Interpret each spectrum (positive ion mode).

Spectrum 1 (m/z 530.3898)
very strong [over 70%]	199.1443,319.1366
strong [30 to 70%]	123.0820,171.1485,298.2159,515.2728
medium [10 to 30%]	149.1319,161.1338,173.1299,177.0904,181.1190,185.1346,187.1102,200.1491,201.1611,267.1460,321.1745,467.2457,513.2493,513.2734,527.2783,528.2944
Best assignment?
Low-mass fragments fit 149.1319 C11H17+. No confident formula. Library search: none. tR 236 s.

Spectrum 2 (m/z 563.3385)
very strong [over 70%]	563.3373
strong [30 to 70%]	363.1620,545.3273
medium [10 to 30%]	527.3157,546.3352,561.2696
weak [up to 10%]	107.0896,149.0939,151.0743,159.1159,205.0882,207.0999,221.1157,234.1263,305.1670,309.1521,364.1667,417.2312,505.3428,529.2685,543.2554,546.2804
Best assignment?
Mass differences fit H2O to 545.3273, 2 H2O to 527.3157. Low-mass fragments fit 159.1159 C12H15+. No confident formula. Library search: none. tR 243 s.

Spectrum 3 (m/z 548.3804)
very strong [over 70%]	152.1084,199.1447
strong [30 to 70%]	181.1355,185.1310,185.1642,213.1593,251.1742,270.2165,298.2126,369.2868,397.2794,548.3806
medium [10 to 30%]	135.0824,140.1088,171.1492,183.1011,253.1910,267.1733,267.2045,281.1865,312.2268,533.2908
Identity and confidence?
Low-mass fragments fit 171.1492 C9H19N2O+. No confident formula. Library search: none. tR 244 s.

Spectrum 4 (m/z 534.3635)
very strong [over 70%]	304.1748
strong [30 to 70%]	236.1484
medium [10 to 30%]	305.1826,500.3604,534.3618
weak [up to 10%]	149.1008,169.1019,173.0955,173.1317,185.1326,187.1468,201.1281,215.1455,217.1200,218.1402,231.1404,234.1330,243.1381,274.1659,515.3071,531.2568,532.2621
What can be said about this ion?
Low-mass fragments fit 173.1317 C13H17+, 169.1019 C13H13+. No confident formula. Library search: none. tR 248 s.

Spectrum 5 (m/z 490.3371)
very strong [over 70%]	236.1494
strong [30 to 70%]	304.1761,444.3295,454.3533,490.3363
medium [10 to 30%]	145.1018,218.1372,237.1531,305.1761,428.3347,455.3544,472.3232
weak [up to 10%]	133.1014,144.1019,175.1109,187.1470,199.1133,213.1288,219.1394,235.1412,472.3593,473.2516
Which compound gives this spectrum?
Low-mass fragments fit 145.1018 C11H13+, 144.1019 C7H14NO2+, 133.1014 C10H13+. No confident formula. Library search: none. tR 248 s.

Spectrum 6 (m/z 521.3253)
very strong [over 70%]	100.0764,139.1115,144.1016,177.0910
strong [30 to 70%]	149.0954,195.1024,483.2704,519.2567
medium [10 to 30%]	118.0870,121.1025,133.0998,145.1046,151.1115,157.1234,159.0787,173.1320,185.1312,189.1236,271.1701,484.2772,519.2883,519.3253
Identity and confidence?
Low-mass fragments fit 173.1320 C13H17+, 100.0764 C5H10NO+. No confident formula. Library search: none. tR 249 s.

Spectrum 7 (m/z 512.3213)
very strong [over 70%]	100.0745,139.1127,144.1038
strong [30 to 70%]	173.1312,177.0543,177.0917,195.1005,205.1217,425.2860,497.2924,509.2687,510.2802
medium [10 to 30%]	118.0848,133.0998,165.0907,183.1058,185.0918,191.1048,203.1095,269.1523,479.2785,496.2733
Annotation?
Tentative composition C27H46NO8+. tR 251 s.

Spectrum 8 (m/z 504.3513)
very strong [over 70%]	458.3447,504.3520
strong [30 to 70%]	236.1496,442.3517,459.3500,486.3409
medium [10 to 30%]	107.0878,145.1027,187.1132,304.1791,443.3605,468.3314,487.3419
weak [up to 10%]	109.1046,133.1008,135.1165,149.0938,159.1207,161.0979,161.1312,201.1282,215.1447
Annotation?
Mass differences fit H2O to 486.3409, 2 H2O to 468.3314, CH2O2 to 458.3447. Low-mass fragments fit 135.1165 C10H15+, 133.1008 C10H13+. No confident formula. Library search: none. tR 262 s.

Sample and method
Source: Atta texana
MS platform: maXis
Study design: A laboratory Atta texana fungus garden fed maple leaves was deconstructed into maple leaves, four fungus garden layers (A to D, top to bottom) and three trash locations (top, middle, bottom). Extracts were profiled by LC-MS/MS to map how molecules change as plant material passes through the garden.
This injection: method: C18 reversed phase LC, maXis Q-TOF, ESI positive; material: ant trash material; setting: trash location TT; extract: dichloromethane-methanol (2:1)
Project: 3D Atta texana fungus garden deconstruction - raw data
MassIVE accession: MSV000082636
